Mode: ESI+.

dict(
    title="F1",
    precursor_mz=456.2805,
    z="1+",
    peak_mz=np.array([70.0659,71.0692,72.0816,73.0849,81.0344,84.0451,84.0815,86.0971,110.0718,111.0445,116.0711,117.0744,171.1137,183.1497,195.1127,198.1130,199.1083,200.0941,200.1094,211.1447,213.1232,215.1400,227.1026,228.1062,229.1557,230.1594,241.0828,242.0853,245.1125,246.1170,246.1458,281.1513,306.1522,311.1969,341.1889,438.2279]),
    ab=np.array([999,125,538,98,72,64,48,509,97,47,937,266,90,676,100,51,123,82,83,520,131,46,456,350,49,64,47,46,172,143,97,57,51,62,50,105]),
    label=["C4H8N+","","C4H10N+","","C5H5O+","C4H6NO+","C5H10N+","C5H12N+","C5H8N3+","C6H7O2+","C5H10NO2+","","C8H15N2O2+","C10H19N2O+","C8H13N5O+•","C10H16NO3+","C9H15N2O3+","C10H10N5+","","C11H19N2O2+","C8H15N5O2+•","C10H19N2O3+","C8H13N5O3+•","","C11H21N2O3+","","C10H13N2O5+","","C8H15N5O4+•","C17H14N2+•","C10H20N3O4+","C14H21N2O4+","","","",""]
)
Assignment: Tentative composition C21H38N5O6+. This scan alone may not settle the call. Estimated probability 0.68. tR 435 s.

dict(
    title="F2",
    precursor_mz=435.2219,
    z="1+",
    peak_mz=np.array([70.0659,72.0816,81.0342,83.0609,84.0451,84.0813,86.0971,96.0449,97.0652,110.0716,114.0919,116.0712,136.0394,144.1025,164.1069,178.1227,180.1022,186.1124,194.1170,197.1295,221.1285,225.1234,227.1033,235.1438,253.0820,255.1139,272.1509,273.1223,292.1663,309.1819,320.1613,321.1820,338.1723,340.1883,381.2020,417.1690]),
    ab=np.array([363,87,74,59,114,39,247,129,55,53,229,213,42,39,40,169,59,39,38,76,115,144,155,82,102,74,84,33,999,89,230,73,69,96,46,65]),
    label=["C4H8N+","C4H10N+","C5H5O+","C4H7N2+","C4H6NO+","","C5H12N+","C5H6NO+","C6H9O+","C5H8N3+","C6H12NO+","C5H10NO2+","C7H6NO2+","","C10H14NO+","C11H16NO+","C10H14NO2+","","","C10H17N2O2+","C12H17N2O2+","C11H17N2O3+","C10H15N2O4+","","","C15H15N2O2+","C13H22NO5+","","C15H22N3O3+","C16H25N2O4+","C16H22N3O4+","C17H25N2O4+","C16H24N3O5+ loss of C5H7NO","C16H26N3O5+ loss of C5H5NO","",""]
)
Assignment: Tentative composition C21H31N4O6+. This ion alone may not settle the call. Estimated probability 0.63. tR 435 s.

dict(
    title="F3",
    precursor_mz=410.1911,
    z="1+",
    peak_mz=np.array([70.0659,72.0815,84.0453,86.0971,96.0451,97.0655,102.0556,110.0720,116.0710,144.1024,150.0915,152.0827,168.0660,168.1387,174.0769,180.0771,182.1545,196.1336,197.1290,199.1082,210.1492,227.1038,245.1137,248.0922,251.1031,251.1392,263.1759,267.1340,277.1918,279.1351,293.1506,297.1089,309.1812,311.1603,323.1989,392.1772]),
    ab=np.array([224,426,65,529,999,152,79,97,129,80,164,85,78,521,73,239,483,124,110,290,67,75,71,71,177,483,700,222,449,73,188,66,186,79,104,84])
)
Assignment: Tentative formulas, best first: C19H28N3O7+ (86% of fragment height). By mass alone: 174.0769 C7H12NO4+, 168.1387 C10H18NO+, 168.0660 C8H10NO3+, 152.0827 C7H10N3O+, 144.1024 C7H14NO2+, 116.0710 C5H10NO2+, 110.0720 C5H8N3+, 102.0556 C4H8NO2+, 97.0655 C6H9O+, 96.0451 C5H6NO+, 86.0971 C5H12N+, 84.0453 C4H6NO+, 72.0815 C4H10N+, 70.0659 C4H8N+. tR 435 s.

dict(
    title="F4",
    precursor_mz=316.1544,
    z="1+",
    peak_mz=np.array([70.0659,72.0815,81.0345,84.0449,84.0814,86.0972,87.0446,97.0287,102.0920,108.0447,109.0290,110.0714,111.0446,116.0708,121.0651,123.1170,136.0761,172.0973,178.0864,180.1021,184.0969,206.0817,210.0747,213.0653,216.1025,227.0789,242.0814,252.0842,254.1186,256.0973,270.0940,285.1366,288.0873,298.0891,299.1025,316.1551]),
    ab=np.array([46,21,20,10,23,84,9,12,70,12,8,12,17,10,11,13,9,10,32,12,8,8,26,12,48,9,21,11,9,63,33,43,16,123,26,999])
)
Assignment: By mass alone: 172.0973 C8H14NO3+, 136.0761 C8H10NO+, 123.1170 C9H15+, 121.0651 C8H9O+, 116.0708 C5H10NO2+, 111.0446 C6H7O2+, 110.0714 C5H8N3+, 109.0290 C6H5O2+, 108.0447 C6H6NO+, 102.0920 C5H12NO+, 97.0287 C5H5O2+, 87.0446 C4H7O2+, 86.0972 C5H12N+, 84.0814 C5H10N+, 84.0449 C4H6NO+, 72.0815 C4H10N+, 70.0659 C4H8N+. tR 435 s.

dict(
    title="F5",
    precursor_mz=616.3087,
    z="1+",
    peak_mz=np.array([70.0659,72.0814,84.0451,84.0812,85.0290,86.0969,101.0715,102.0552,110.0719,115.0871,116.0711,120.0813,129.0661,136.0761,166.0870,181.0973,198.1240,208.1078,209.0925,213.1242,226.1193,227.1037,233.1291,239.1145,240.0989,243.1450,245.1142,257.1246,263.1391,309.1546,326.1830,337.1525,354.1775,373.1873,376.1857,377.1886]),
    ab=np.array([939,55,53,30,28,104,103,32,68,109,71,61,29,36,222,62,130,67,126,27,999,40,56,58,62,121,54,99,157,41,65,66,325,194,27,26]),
    label=["C4H8N+","C4H10N+","C4H6NO+","","","C5H12N+","C4H9N2O+","","C5H8N3+","C5H11N2O+","C5H10NO2+","C8H10N+","","","C9H12NO2+","C9H13N2O2+","C9H16N3O2+","","C10H13N2O3+","","C10H16N3O3+","","C13H17N2O2+","","C10H14N3O4+","C8H17N7O2+•","C10H17N2O5+","","C12H17N5O2+•","","","C15H21N4O5+","","C18H29O8+","",""]
)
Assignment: [M+H]+ of C29H41N7O8; a weak lead is NC(=O)CCC(NC(=O)C1CCCN1)C(=O)NC(CCC(N)=O)C(=O)N1CCCC1C(=O)NC(Cc1ccccc1)C(=O)O or something close to it. Class: Polypeptides. Estimated probability 0.52. tR 435 s.

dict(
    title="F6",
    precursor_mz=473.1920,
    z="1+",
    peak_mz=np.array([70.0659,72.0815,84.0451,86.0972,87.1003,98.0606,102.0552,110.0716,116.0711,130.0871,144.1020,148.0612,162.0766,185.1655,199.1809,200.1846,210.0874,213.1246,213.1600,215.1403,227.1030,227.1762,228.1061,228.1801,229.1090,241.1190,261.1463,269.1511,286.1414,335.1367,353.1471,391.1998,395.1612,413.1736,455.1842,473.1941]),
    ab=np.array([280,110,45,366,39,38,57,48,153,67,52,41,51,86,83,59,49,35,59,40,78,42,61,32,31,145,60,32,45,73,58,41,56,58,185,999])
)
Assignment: Tentative formulas, best first: C24H29N2O8+ (81% of fragment height). Under C24H29N2O8+: main product ions: 455.1842 C24H27N2O7+, 413.1736 C22H25N2O6+, 395.1612 C22H23N2O5+, 269.1511 C13H21N2O4+, 261.1463 C11H21N2O5+, 241.1190 C11H17N2O4+, 229.1090 C11H17O5+, 227.1762 C12H23N2O2+, 227.1030 C10H15N2O4+, 215.1403 C10H19N2O3+, 213.1600 C11H21N2O2+, 213.1246 C10H17N2O3+, 185.1655 C10H21N2O+, 162.0766 C6H12NO4+, 148.0612 C5H10NO4+, 144.1020 C7H14NO2+, 130.0871 C6H12NO2+, 116.0711 C5H10NO2+, 102.0552 C4H8NO2+, 98.0606 C5H8NO+, 86.0972 C5H12N+, 84.0451 C4H6NO+, 72.0815 C4H10N+, 70.0659 C4H8N+. Neutral losses: H2O to 455.1842, C2H4O2 to 413.1736. tR 436 s.

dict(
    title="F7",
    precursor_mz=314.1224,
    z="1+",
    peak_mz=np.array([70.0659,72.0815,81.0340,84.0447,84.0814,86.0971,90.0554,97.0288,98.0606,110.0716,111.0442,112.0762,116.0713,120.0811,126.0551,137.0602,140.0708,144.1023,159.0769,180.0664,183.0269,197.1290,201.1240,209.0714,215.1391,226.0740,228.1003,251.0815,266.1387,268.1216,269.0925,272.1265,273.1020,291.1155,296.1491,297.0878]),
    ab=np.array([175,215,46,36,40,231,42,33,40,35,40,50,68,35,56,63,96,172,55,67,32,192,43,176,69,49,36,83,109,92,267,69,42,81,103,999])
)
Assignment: By mass alone: 159.0769 C6H11N2O3+, 144.1023 C7H14NO2+, 140.0708 C7H10NO2+, 126.0551 C6H8NO2+, 116.0713 C5H10NO2+, 112.0762 C6H10NO+, 86.0971 C5H12N+, 72.0815 C4H10N+, 70.0659 C4H8N+. tR 436 s.

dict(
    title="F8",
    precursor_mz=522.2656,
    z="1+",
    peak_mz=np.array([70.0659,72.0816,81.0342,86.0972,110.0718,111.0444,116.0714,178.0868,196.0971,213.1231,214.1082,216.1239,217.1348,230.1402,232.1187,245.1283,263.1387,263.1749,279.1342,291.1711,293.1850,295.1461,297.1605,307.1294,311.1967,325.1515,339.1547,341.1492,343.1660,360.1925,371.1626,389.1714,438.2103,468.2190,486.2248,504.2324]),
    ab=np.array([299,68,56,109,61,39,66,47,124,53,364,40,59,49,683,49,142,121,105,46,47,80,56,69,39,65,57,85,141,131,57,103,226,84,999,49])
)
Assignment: By mass alone: 116.0714 C5H10NO2+, 110.0718 C5H8N3+, 86.0972 C5H12N+, 81.0342 C5H5O+, 72.0816 C4H10N+, 70.0659 C4H8N+. tR 436 s.

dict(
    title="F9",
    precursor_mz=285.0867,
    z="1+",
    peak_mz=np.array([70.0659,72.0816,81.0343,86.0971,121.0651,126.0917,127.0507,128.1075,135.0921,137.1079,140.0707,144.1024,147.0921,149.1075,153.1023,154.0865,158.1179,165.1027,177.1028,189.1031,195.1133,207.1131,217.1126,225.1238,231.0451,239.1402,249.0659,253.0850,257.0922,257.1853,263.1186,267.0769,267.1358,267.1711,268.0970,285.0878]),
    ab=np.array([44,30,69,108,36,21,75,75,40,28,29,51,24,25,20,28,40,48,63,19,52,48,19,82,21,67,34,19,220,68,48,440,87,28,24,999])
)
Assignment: Neutral losses: H2O to 267.0769, CO to 257.0922. By mass alone: 165.1027 C9H13N2O+, 154.0865 C8H12NO2+, 149.1075 C9H13N2+, 147.0921 C9H11N2+, 144.1024 C7H14NO2+, 140.0707 C7H10NO2+, 135.0921 C8H11N2+, 128.1075 C7H14NO+, 127.0507 C5H7N2O2+, 121.0651 C8H9O+, 86.0971 C5H12N+, 81.0343 C5H5O+, 72.0816 C4H10N+, 70.0659 C4H8N+. tR 436 s.

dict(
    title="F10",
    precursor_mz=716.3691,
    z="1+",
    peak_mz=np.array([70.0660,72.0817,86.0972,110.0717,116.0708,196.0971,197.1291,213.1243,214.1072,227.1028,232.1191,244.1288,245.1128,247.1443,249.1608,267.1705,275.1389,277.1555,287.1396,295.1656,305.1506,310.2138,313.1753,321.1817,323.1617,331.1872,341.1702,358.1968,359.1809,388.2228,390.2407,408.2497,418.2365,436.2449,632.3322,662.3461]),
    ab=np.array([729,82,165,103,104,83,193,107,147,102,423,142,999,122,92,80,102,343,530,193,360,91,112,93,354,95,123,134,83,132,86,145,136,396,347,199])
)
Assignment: By mass alone: 116.0708 C5H10NO2+, 110.0717 C5H8N3+, 86.0972 C5H12N+, 70.0660 C4H8N+. tR 437 s.

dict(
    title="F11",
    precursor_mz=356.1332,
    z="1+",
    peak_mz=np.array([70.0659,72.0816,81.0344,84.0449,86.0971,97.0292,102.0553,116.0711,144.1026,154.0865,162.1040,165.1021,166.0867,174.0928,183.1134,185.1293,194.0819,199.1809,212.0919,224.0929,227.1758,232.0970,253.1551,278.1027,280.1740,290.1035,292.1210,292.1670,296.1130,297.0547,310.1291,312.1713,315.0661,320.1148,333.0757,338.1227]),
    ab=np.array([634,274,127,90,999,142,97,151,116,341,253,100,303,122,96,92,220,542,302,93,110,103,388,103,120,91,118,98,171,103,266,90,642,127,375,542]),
    label=["C4H8N+","C4H10N+","C5H5O+","C4H6NO+","C5H12N+","C5H5O2+","C4H8NO2+","C5H10NO2+","C7H14NO2+","C8H12NO2+","C11H14O+•","","C9H12NO2+","C11H12NO+","","","C10H12NO3+","","C10H14NO4+","C11H14NO4+","","C13H14NO3+","","C14H16NO5+ loss of C2H6O3","","C15H16NO5+ loss of CH6O3","","","","","C15H20NO6+ loss of CH2O2","","","C16H18NO6+ loss of 2 H2O","",""]
)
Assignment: Tentative composition C16H22NO8+. Estimated probability 0.56. tR 437 s.

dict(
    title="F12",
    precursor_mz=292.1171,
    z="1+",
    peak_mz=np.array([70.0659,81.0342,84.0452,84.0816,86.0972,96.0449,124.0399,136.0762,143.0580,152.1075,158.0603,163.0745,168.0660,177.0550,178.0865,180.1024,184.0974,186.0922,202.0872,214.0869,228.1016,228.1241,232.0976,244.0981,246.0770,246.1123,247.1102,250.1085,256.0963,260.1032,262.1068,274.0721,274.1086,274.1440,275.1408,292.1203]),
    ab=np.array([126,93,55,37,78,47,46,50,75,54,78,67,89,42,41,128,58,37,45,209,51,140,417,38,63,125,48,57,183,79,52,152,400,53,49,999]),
    label=["C4H8N+","C5H5O+","C4H6NO+","C5H10N+","C5H12N+","C5H6NO+","C6H6NO2+","C8H10NO+","","C9H14NO+","C10H8NO+","","C8H10NO3+","C10H9O3+","C10H12NO2+","C10H14NO2+","C9H14NO3+","C12H12NO+","C12H12NO2+ loss of C3H6O3","C13H12NO2+ loss of C2H6O3","","","C13H14NO3+ loss of C2H4O2","C14H14NO3+ loss of CH4O2","C13H12NO4+ loss of C2H6O","","","C13H16NO4+ loss of C2H2O","","","","","C15H16NO4+ loss of H2O","","","precursor"]
)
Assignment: Tentative composition C15H18NO5+. This scan alone may not settle the call. Estimated probability 0.73. tR 437 s.

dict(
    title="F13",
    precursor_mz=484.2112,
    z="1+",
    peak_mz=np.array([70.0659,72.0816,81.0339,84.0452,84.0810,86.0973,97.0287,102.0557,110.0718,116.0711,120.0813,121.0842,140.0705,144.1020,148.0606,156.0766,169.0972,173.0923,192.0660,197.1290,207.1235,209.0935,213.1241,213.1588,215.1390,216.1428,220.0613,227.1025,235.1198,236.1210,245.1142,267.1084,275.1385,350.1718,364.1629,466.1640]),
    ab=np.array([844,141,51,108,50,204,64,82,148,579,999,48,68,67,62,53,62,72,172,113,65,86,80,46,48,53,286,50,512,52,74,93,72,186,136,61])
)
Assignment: By mass alone: 173.0923 C7H13N2O3+, 120.0813 C8H10N+, 116.0711 C5H10NO2+, 110.0718 C5H8N3+, 102.0557 C4H8NO2+, 97.0287 C5H5O2+, 86.0973 C5H12N+, 84.0452 C4H6NO+, 81.0339 C5H5O+, 72.0816 C4H10N+, 70.0659 C4H8N+. tR 437 s.

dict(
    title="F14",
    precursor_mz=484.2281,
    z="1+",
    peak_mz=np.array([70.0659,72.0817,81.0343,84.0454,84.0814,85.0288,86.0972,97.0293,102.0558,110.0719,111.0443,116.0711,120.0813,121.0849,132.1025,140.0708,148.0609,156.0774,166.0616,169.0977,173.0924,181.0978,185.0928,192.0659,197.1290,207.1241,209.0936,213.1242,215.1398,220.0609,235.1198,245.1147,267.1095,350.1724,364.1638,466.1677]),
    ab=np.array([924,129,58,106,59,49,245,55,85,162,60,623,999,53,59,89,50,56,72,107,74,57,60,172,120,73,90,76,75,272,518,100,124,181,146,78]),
    label=["C4H8N+","C4H10N+","C5H5O+","C4H6NO+","C5H10N+","C4H5O2+","C5H12N+","C5H5O2+","C4H8NO2+","C5H8N3+","C6H7O2+","C5H10NO2+","C8H10N+","","C6H14NO2+","C7H10NO2+","C5H10NO4+","C6H10N3O2+","C7H8N3O2+","C8H13N2O2+","C7H13N2O3+","C9H13N2O2+","C8H13N2O3+","C10H10NO3+","C10H17N2O2+","C9H19O5+","C10H13N2O3+","C10H17N2O3+","C10H19N2O3+","C11H10NO4+","","C10H17N2O5+","C10H19O8+","C17H24N3O5+","C18H24N2O6+•",""]
)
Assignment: Tentative composition C22H34N3O9+. Estimated probability 0.53. tR 437 s.

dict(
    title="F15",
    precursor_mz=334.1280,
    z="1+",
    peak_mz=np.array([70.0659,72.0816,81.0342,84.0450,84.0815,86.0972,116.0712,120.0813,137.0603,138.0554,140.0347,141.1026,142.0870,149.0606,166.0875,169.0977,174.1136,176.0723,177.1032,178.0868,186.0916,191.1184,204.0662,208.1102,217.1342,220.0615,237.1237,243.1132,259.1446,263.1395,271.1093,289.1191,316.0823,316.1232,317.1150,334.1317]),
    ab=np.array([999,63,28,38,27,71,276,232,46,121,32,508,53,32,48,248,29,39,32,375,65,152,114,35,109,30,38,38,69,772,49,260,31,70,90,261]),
    label=["C4H8N+","C4H10N+","","","","C5H12N+","C5H10NO2+","C8H10N+","C8H9O2+","C7H8NO2+","","","C7H12NO2+","","C9H12NO2+","","","","","C10H12NO2+","C12H12NO+","","C11H10NO3+","","","","","","","","","","","","","precursor"]
)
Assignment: Ion C17H20NO6+, likely [M+H]+ of C17H19NO6; structure open. This scan alone may not settle the call. Estimated probability 0.85. tR 437 s.

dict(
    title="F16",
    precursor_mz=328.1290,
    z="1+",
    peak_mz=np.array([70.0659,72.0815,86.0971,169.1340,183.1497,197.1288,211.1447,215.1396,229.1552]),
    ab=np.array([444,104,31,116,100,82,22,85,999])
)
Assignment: By mass alone: 169.1340 C9H17N2O+, 72.0815 C4H10N+, 70.0659 C4H8N+. tR 437 s.

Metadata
Source given for the study: cereal vinegar sediment (food)
Mass spectrometer: Q Exactive HF-X
Method: positive mode, HSS T3, Q Exactive HF-X
Material: cereal vinegar sediment
Extract: 80% methanol
Study: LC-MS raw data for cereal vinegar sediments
Keywords: cereal vinegar sediment, LC-MS
